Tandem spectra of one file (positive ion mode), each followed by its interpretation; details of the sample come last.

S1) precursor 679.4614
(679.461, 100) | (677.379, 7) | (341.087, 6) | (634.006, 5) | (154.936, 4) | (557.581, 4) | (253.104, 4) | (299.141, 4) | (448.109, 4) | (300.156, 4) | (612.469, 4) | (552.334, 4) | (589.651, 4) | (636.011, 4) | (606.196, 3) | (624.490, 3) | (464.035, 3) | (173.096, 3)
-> Tentative composition C33H68NaO12+. This ion alone may not settle the call. Retention time: 5.1 min.

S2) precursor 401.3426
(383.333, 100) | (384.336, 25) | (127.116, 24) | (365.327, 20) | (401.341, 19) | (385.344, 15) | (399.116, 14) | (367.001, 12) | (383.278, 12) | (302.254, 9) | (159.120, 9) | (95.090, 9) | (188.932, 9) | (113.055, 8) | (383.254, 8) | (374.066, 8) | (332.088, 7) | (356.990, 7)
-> The ion is C27H45O2+. Retention time: 5.3 min.

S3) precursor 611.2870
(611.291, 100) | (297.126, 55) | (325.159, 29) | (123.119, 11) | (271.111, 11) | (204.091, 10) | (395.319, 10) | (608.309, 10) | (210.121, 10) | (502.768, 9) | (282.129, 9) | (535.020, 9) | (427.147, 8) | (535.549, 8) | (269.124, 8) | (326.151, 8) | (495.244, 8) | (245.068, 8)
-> Tentative composition C35H39N4O6+. This scan alone may not settle the call. Retention time: 5.3 min.
Fragment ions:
- m/z 269.124 C11H17N4O4+
- m/z 271.111 C20H15O+
- m/z 282.129 C21H16N+
- m/z 325.159 C24H21O+
- m/z 326.151 C18H20N3O3+
- m/z 611.291 precursor

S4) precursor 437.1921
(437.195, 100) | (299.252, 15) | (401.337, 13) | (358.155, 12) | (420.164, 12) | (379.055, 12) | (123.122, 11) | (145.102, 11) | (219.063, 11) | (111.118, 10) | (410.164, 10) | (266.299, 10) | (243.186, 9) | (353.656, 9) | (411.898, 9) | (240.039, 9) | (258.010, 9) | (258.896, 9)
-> Tentative composition C24H30NaO6+. This scan alone may not settle the call. Retention time: 5.4 min.

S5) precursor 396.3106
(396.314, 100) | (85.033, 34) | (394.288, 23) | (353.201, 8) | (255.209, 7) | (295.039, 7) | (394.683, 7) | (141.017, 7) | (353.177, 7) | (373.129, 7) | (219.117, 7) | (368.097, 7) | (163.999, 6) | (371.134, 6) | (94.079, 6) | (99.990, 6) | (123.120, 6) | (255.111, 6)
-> Tentative composition C23H42NO4+. Retention time: 5.4 min.

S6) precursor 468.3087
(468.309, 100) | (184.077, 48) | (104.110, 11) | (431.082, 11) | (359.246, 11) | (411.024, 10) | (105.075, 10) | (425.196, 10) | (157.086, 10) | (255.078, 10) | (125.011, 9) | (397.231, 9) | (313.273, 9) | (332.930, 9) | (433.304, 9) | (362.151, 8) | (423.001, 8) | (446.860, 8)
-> Tentative composition C22H47NO7P+. Retention time: 5.4 min.

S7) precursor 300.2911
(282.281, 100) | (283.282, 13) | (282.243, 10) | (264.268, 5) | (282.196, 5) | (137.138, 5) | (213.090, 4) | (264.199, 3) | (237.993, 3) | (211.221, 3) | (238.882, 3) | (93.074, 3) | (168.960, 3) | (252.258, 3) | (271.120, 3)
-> C18H38NO2+; most likely C18H37NO2 as [M+H]+. No structure assigned. Retention time: 5.4 min.
Fragment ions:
- m/z 264.268 C18H34N+ (loss of 2 H2O)
- m/z 282.281 C18H36NO+ (loss of H2O)

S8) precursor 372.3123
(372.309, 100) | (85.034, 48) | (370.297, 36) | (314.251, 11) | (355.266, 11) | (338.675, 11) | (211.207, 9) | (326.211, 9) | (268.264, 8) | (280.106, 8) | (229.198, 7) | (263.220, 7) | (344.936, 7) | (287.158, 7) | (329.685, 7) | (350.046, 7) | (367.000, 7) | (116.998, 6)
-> The ion is C21H42NO4+. This scan alone may not settle the call. Retention time: 5.5 min.

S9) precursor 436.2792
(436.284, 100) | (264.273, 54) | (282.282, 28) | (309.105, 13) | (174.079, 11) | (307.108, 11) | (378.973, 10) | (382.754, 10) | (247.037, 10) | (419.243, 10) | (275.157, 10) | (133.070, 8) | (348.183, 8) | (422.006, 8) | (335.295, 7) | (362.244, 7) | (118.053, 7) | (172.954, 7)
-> Tentative composition C21H43NO6P+. This scan alone may not settle the call. Retention time: 5.6 min.

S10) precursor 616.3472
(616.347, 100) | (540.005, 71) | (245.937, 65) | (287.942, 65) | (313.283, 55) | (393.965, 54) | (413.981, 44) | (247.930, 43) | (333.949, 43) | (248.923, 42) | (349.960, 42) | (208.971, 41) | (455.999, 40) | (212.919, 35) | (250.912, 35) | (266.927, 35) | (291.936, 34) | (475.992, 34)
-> Tentative composition C27H55NO12P+. This scan alone may not settle the call. Some main peaks are unassigned, so the spectrum may be mixed. Retention time: 5.6 min.

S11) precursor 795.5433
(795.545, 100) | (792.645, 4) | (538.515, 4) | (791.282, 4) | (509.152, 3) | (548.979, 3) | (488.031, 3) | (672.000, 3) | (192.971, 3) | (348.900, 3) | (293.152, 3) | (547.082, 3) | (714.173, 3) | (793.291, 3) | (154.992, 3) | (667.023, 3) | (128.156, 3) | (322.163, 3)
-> Tentative composition C39H80NaO14+. This ion alone may not settle the call. Retention time: 5.7 min.

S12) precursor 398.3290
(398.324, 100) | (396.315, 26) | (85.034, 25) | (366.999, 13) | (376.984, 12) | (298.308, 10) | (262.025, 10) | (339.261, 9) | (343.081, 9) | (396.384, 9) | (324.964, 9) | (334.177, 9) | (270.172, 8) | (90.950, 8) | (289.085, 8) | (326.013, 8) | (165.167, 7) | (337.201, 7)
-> Tentative composition C23H44NO4+. This scan alone may not settle the call. Retention time: 5.7 min.

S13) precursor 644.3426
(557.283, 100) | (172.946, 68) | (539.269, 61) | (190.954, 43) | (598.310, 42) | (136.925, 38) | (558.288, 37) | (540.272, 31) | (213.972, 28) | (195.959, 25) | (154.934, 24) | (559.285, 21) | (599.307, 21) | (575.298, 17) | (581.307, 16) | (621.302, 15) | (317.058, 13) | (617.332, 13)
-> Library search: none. No formula scored well. Precursor loses HCN to 617.332. Retention time: 5.8 min.

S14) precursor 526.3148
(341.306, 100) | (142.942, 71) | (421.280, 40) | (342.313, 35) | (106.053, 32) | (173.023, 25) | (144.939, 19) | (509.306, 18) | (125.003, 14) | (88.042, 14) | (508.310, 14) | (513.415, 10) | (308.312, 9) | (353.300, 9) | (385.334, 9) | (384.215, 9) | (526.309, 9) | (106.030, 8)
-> Likely the lipid LPS 18:0 (C24H48NO9P, [M+H]+). Retention time: 5.8 min.
Fragment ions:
- m/z 341.306 C21H41O3+
- m/z 384.215 C16H35NO7P+
- m/z 385.334 C23H45O4+
- m/z 526.309 precursor

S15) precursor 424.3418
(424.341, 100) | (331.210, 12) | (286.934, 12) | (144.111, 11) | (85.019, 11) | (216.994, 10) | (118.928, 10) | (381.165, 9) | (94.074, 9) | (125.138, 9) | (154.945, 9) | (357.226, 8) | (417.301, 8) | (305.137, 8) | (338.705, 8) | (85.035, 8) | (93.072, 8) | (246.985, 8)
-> Tentative composition C25H46NO4+. This scan alone may not settle the call. Retention time: 5.9 min.

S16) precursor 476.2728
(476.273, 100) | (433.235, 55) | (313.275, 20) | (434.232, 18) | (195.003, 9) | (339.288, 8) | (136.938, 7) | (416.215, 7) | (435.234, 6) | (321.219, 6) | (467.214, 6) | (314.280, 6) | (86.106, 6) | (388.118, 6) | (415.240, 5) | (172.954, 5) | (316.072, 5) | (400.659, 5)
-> Likely the lipid LPE 16:0 (C21H44NO7P, [M+Na]+). Retention time: 5.9 min.
Fragment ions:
- m/z 195.003 C3H9NaO6P+
- m/z 313.275 C19H37O3+
- m/z 321.219 C16H34O4P+
- m/z 339.288 C19H40NaO3+
- m/z 416.215 C18H36NNaO6P+ (loss of C3H8O)
- m/z 433.235 C19H39NaO7P+ (loss of C2H5N)
- m/z 476.273 precursor

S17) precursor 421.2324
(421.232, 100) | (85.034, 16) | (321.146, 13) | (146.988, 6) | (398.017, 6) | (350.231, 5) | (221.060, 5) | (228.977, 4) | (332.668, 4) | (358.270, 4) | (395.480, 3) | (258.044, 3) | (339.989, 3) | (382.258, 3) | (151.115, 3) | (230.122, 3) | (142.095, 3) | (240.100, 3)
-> Tentative composition C18H39NaO7P+. Retention time: 5.9 min.

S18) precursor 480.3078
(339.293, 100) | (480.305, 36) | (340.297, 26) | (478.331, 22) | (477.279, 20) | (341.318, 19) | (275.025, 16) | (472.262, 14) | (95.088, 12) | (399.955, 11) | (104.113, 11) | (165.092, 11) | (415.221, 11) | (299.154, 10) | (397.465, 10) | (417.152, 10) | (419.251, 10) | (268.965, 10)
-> Tentative composition C23H47NO7P+. Some main peaks are unassigned, so the spectrum may be mixed. Retention time: 6.0 min.

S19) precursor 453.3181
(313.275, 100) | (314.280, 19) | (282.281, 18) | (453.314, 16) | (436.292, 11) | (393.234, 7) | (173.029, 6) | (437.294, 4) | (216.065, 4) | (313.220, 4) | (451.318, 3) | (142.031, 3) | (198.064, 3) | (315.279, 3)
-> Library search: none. Formula candidates: C21H45N2O8+, score 0.22. Precursor loses NH3 to 436.292. Retention time: 6.0 min.

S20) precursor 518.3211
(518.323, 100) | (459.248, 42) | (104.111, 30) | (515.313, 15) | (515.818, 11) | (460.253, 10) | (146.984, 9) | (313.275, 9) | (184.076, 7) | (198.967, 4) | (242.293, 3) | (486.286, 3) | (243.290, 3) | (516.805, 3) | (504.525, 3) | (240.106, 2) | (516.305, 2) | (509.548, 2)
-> A weak lead: LPC 16:0, C24H50NO7P, [M+Na]+. Retention time: 6.1 min.

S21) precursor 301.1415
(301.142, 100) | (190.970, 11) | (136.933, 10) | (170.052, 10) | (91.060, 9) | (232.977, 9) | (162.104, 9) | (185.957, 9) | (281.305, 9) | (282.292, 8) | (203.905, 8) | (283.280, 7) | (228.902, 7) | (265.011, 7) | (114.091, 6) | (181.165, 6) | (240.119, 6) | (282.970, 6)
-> Tentative composition C16H22NaO4+. This scan alone may not settle the call. Retention time: 6.1 min.

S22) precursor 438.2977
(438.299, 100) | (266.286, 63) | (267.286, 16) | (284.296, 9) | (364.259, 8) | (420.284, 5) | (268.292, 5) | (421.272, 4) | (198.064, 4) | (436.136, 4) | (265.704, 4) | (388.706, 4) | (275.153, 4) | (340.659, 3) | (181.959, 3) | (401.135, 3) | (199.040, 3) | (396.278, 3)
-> A weak lead: LPE O-16:1, C21H44NO6P, [M+H]+. Retention time: 6.1 min.
Fragment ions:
- m/z 266.286 C18H36N+
- m/z 284.296 C18H38NO+
- m/z 364.259 C18H39NO4P+ (loss of C3H6O2)
- m/z 421.272 C21H42O6P+ (loss of NH3)
- m/z 438.299 precursor

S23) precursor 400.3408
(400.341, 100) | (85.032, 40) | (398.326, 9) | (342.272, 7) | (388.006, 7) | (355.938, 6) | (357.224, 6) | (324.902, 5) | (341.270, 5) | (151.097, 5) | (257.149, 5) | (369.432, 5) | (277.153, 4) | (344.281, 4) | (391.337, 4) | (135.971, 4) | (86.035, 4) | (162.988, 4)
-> Tentative composition C23H46NO4+. Retention time: 6.1 min.

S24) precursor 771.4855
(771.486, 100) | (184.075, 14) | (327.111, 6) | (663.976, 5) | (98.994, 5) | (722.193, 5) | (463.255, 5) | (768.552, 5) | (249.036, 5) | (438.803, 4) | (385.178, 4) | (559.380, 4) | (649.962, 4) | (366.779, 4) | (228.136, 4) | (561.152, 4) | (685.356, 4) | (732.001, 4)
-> Tentative composition C40H72N2O10P+. This scan alone may not settle the call. Retention time: 6.2 min.

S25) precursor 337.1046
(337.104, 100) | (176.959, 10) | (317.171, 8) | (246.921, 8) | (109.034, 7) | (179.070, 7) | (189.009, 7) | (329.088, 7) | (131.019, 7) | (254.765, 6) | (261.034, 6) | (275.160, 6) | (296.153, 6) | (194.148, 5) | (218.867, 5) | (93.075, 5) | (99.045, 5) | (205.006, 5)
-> The ion is C18H18NaO5+. This ion alone may not settle the call. Retention time: 6.2 min.

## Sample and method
Sample origin: Homo sapiens
Instrument: impact
Method: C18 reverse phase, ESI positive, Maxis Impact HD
Extract: ethanol-water (9:1)
Time: day 2
Material: feces
Clinical group: healthy
Data set: Malawi Legume Study
